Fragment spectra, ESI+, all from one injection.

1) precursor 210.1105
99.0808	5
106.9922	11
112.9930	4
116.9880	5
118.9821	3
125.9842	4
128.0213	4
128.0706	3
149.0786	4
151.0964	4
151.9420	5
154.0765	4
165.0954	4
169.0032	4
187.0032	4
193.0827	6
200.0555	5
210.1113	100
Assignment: Best ion formula, uncertain: C9H17NNaO3+. A better scan would help confirm this. tR 130 s.

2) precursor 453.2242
137.0601	3	C8H9O2+
163.0772	3
204.1014	2
234.1361	5
246.1480	9
277.1921	68	C16H25N2O2+
278.1954	15
451.2077	2
453.2261	100	precursor
Assignment: Ion C22H33N2O8+, likely [M+H]+ of C22H32N2O8; structure open. (p = 0.78). tR 128 s.
Chance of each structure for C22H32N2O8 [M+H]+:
- CNCCCC(C#N)(c1ccc(OC2OC(C(=O)O)C(O)C(O)C2O)c(OC)c1)C(C)C (in silico) 0.14
- CNCCCC(C#N)(c1ccc(OC)c(OC2OC(C(=O)O)C(O)C(O)C2O)c1)C(C)C (in silico) 0.03
- something else 0.83

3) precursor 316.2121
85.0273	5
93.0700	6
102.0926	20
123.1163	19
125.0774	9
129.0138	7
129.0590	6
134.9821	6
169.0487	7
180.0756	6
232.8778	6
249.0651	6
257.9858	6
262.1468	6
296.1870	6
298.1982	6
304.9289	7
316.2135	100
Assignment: Best ion formula, uncertain: C16H30NO5+. A better scan would help confirm this. tR 111 s.

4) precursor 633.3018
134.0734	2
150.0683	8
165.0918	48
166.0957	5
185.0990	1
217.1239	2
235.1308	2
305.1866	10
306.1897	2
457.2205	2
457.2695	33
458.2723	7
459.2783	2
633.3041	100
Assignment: Mass differences fit C6H8O6 to 457.2695. By mass alone: 165.0918 C10H13O2+. No formula scored well. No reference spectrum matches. tR 137 s.

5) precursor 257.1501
80.9488	6
83.0870	8
84.0494	7
111.0801	7	C7H11O+
129.0689	26
130.0506	66	C5H8NO3+
131.0569	7
147.0757	12	C5H11N2O3+
183.0907	7
186.0144	7
195.0989	8
210.1506	9
211.1434	9	C11H19N2O2+ (CH2O2 lost)
221.1214	11
237.0265	6
238.2694	8
240.1234	18	C12H18NO4+ (NH3 lost)
257.1488	100	precursor
Assignment: Ion C12H21N2O4+, likely [M+H]+ of C12H20N2O4; structure open. Class: Carboxylic acids and derivatives. (p = 0.80). tR 139 s.

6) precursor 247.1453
84.9607	5
85.0285	22	C4H5O2+
101.0093	3
107.0848	3
118.0646	9	C8H8N+
118.9427	4
136.9764	4
142.0594	5
143.0774	9
144.0798	9
144.1035	4
146.0601	32	C9H8NO+
171.0653	4
179.0565	4
187.0932	8
188.0712	100	C11H10NO2+ (C3H9N lost)
189.0756	5
247.1441	30	precursor
Assignment: Best ion formula, uncertain: C14H19N2O2+. (p = 0.84). tR 99 s.

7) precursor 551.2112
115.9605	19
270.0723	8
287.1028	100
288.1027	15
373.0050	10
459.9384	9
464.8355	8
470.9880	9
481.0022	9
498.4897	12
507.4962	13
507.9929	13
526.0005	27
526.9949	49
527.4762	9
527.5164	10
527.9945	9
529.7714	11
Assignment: Composition C26H32N4NaO8+; not identified further. A better scan would help confirm this. Much of the strong signal is not assigned to this ion. tR 107 s.

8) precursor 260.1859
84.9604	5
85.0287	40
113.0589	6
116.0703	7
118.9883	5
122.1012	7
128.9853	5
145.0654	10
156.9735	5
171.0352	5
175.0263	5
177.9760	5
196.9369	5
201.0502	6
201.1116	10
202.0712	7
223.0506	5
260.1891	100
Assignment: Mass differences fit C3H9N to 201.1116. By mass alone: 116.0703 C5H10NO2+, 85.0287 C4H5O2+. No formula scored well. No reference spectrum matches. tR 124 s.

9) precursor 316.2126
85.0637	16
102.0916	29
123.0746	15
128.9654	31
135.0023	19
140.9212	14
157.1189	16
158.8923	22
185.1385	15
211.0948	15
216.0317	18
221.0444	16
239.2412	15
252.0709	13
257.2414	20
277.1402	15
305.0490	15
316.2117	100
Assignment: Best ion formula, uncertain: C16H30NO5+. A better scan would help confirm this. Much of the strong signal is not assigned to this ion. tR 107 s.

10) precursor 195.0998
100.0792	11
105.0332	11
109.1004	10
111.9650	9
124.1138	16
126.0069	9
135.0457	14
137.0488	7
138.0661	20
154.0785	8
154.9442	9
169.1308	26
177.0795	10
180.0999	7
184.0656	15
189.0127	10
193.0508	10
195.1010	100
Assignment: Mass differences fit C3H2O3 to 109.1004. By mass alone: 138.0661 C6H8N3O+. No formula scored well. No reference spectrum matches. tR 105 s.

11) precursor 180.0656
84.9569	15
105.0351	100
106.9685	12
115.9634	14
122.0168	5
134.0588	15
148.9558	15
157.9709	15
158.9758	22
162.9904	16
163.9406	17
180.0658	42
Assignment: Best ion formula, uncertain: C9H10NO3+. Much of the strong signal is not assigned to this ion. tR 103 s.

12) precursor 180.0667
81.0328	6	C5H5O+ (C4H5NO2 lost)
89.9368	8
105.0335	100	C7H5O+ (C2H5NO2 lost)
120.0752	7
130.9677	9
134.9415	7
135.0766	9
137.0639	6
139.9628	6
155.9813	9
157.0051	9
159.9722	5
162.0954	7
163.0750	7
165.0125	7
180.0648	15	precursor
Assignment: Composition C9H10NO3+; not identified further. A better scan would help confirm this. (p = 0.94). tR 102 s.

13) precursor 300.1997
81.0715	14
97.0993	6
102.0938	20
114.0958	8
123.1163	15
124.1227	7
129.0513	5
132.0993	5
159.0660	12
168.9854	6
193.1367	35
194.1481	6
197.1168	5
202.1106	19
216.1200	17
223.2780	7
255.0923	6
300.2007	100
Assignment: By mass alone: 123.1163 C9H15+. No formula scored well. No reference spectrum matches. tR 128 s.

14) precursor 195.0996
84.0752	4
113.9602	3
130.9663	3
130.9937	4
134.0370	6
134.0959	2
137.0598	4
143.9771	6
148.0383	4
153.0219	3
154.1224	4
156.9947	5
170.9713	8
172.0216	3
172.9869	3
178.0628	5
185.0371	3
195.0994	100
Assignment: Best ion formula, uncertain: C9H16NaO3+. A better scan would help confirm this. tR 98 s.

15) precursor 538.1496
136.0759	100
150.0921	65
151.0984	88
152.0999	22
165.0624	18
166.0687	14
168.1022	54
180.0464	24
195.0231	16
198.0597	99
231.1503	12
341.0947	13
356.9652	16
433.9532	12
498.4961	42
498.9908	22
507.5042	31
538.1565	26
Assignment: By mass alone: 150.0921 C9H12NO+, 136.0759 C8H10NO+. No formula scored well. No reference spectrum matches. tR 101 s.

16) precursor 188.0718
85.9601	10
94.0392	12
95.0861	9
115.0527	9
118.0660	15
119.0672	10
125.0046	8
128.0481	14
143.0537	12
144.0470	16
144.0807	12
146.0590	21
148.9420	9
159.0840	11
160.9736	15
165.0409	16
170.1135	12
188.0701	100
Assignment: Composition C11H10NO2+; not identified further. A better scan would help confirm this. tR 99 s.

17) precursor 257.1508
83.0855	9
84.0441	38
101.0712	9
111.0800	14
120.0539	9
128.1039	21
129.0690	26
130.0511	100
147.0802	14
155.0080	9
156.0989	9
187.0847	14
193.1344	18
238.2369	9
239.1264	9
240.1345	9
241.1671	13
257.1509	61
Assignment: Ion C12H21N2O4+, likely [M+H]+ of C12H20N2O4; structure open. tR 138 s.

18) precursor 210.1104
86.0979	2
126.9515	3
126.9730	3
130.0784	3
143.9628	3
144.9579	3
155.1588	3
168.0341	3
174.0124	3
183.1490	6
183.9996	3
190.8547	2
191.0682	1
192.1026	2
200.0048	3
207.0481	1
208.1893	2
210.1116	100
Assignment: Best ion formula, uncertain: C9H17NNaO3+. A better scan would help confirm this. tR 129 s.

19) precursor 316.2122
97.0684	3
102.0923	28	C5H12NO+
123.1178	12	C9H15+
128.1081	8	C7H14NO+
142.0735	3
171.1012	11	C9H15O3+
175.0978	3
182.0809	4
183.9928	4
184.1695	4	C11H22NO+
197.0763	4
230.0303	3
258.0059	3
259.1242	3
269.1341	4
276.7959	3
314.2313	3
316.2139	100	precursor
Assignment: Ion C16H30NO5+, likely [M+H]+ of C16H29NO5; structure open. A better scan would help confirm this. (p = 0.75). tR 109 s.
Chance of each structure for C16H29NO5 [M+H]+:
- COC(=O)CCC(=O)OCCN1C(C)(C)CC(O)CC1(C)C 0.28
- something else 0.72

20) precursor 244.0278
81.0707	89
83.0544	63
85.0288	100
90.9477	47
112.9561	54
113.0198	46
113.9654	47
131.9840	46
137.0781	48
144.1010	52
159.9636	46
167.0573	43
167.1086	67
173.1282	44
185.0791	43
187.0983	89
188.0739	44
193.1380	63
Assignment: Best ion formula, uncertain: C9H10NO5S+. A better scan would help confirm this. tR 97 s.

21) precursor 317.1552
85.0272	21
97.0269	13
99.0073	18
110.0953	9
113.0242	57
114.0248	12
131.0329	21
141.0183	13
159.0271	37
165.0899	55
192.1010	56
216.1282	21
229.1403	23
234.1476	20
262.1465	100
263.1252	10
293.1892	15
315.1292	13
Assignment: By mass alone: 113.0242 C5H5O3+, 99.0073 C4H3O3+. No formula scored well. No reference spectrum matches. tR 99 s.

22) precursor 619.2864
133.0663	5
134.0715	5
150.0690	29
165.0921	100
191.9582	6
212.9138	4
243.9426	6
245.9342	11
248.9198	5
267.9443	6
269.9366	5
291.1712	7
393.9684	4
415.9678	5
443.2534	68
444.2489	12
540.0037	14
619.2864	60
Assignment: Mass differences fit C6H8O6 to 443.2534. By mass alone: 134.0715 C7H8N3+. No formula scored well. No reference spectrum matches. tR 136 s.

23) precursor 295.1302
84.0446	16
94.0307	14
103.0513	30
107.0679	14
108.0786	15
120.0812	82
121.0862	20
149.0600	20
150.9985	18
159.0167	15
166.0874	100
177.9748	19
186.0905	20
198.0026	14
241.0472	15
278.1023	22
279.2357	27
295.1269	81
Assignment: Mass differences fit C5H7NO3 to 166.0874. By mass alone: 120.0812 C8H10N+, 84.0446 C4H6NO+. No formula scored well. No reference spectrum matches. tR 97 s.

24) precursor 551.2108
270.0747	7	C13H13NNaO4+
287.1003	100
288.1061	14
309.0864	4
498.4879	3
507.4916	5
526.9926	14
527.4999	3
Assignment: Composition C26H32N4NaO8+; not identified further. A better scan would help confirm this. (p = 0.93). tR 108 s.

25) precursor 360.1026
134.0479	3	C7H6N2O+•
149.0718	23	C8H9N2O+
150.0728	3
165.0121	5	C7H5N2OS+
168.0638	3
169.0197	2
180.0113	2	C8H6NO2S+
180.0374	5
180.0695	4
198.0206	3
212.0422	9
214.0324	2	C12H8NOS+
267.1237	3
301.1689	2
327.1220	7	C17H17N3O4+•
329.1379	2
358.0899	4
360.1035	100	precursor
Assignment: [M+H]+ of C17H17N3O4S; a weak lead is Omeprazole sulfide 5-carboxylic acid, COc1ccc2nc(SCc3ncc(C(=O)O)c(OC)c3C)[nH]c2c1 or something close to it. (p = 0.56). tR 140 s.
Chance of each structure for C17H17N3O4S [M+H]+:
- Omeprazole sulfide 5-carboxylic acid, COc1ccc2nc(SCc3ncc(C(=O)O)c(OC)c3C)[nH]c2c1 0.23
- something else 0.77

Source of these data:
Sample origin: Homo sapiens
Acquired on: maXis 4G
Preparation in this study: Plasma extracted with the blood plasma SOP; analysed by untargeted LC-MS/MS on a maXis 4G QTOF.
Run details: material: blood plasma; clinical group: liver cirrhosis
Study: Nobel twin study blood plasma
